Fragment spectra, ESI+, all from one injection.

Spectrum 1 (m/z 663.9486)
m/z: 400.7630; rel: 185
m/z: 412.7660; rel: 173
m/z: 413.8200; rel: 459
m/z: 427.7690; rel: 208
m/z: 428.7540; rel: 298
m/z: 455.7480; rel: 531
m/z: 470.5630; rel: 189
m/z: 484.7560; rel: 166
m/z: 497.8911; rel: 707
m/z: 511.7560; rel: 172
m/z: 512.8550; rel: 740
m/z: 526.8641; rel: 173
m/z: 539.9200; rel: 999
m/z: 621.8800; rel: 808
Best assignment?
Likely inorganic or metal-containing ion. (p = 0.65). Retention 34.0 min.

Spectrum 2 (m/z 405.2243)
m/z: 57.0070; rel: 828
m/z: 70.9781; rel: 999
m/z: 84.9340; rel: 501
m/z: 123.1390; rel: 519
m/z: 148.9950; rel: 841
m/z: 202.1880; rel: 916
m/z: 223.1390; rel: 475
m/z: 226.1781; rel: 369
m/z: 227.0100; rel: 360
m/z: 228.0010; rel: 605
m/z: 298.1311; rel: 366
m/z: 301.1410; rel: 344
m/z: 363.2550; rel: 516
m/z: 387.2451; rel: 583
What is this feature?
Tentative composition C21H34NaO6+. Another ion of the same compound would help confirm this. Much of the strong signal is not assigned to this ion. Retention 34.0 min.

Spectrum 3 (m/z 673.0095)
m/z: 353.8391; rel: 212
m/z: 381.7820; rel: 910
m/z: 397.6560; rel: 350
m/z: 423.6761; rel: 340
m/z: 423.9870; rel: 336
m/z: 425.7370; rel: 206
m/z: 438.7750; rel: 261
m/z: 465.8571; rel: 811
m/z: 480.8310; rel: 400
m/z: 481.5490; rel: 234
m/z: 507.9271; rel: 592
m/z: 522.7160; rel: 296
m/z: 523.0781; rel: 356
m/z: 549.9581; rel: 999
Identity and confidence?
Likely inorganic or metal-containing ion. (p = 0.65). Retention 34.0 min.

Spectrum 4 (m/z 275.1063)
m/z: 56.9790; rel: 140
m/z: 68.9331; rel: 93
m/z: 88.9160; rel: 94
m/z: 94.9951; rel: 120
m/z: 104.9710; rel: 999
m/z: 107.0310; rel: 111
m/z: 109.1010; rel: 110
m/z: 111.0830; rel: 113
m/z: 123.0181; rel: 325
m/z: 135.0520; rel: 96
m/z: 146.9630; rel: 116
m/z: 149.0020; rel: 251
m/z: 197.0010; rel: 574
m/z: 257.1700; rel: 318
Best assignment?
No formula scored well. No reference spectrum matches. Retention 34.0 min.

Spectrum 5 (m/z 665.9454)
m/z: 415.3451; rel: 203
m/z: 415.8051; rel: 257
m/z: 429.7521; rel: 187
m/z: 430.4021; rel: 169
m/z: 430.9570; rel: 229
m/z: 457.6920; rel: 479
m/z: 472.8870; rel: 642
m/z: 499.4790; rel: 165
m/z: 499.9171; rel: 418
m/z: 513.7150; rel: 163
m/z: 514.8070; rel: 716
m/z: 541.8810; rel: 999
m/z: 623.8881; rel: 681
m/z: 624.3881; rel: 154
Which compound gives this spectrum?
Likely inorganic or metal-containing ion. (p = 0.65). Retention 34.0 min.

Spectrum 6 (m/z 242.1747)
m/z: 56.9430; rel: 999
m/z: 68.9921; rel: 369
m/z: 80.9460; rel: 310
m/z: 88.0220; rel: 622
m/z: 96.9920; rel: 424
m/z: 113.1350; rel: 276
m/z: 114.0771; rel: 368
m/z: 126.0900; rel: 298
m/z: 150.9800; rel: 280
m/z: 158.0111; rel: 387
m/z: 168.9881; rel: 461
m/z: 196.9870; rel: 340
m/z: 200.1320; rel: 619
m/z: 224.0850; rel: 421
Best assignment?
No formula scored well. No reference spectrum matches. Retention 34.1 min.

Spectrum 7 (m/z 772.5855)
m/z: 184.0430; rel: 999
m/z: 221.0950; rel: 101; annotation: C16H13O+
m/z: 225.0260; rel: 95
m/z: 239.0341; rel: 129
m/z: 295.1310; rel: 47; annotation: C19H19O3+
m/z: 299.0041; rel: 87
m/z: 369.0830; rel: 49
Annotation?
Tentative composition C43H83NO8P+. (p = 0.74). Retention 34.1 min.

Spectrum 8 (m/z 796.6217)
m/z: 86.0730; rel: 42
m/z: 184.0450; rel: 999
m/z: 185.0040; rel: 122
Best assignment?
Tentative composition C46H87NO7P+. Retention 34.1 min.

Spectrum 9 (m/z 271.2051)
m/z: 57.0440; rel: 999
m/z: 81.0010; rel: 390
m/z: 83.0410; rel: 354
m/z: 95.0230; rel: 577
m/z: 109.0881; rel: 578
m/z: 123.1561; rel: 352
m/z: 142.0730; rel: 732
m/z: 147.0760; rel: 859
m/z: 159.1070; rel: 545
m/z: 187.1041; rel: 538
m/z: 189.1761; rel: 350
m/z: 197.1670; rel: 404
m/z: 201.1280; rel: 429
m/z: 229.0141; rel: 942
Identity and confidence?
No formula scored well. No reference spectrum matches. Retention 34.1 min.

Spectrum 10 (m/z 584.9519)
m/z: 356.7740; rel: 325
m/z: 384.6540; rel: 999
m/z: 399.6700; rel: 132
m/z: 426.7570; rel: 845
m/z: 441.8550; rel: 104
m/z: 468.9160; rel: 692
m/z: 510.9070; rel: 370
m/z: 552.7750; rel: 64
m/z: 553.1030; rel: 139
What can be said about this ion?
Likely inorganic or metal-containing ion. (p = 0.65). Retention 34.1 min.

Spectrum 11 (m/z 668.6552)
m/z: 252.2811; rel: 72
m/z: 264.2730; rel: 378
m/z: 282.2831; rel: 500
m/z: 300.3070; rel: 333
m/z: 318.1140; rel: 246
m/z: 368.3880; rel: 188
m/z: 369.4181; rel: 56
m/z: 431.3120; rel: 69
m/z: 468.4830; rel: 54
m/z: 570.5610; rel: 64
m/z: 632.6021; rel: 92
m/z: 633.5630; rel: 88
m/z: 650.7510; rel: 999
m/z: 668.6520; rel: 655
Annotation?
Tentative composition C42H86NO4+. Much of the strong signal is not assigned to this ion. Retention 34.1 min.

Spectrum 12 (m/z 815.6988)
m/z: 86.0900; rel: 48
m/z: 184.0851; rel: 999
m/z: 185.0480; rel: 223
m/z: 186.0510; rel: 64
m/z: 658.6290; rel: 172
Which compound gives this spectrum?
Tentatively the lipid SM 42:1;O2 (C47H95N2O6P, [M+H]+). (p = 0.67). Retention 34.1 min.

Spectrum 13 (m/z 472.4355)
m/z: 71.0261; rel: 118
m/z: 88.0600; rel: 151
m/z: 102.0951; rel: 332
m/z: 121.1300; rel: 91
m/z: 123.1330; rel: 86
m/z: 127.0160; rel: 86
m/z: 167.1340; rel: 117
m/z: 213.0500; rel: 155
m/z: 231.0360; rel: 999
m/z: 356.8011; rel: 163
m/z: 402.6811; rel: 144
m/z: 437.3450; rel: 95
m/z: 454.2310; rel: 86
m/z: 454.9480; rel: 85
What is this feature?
Tentative composition C28H58NO4+. Much of the strong signal is not assigned to this ion. Retention 34.2 min.

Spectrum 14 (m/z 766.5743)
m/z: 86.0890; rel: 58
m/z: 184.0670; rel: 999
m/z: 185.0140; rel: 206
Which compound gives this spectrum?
The ion is C44H81NO7P+. Much of the strong signal is not assigned to this ion. Retention 34.2 min.

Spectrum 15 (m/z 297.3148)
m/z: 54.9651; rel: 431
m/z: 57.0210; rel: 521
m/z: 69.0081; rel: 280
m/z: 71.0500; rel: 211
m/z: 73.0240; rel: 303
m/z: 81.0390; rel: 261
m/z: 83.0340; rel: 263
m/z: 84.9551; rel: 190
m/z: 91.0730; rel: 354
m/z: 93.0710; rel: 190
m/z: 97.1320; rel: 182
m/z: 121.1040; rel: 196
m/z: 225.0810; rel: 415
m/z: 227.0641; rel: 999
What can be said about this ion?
No formula scored well. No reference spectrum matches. Retention 34.2 min.

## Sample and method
Organism: Homo sapiens
Acquired on: Orbitrap Eclipse
Sample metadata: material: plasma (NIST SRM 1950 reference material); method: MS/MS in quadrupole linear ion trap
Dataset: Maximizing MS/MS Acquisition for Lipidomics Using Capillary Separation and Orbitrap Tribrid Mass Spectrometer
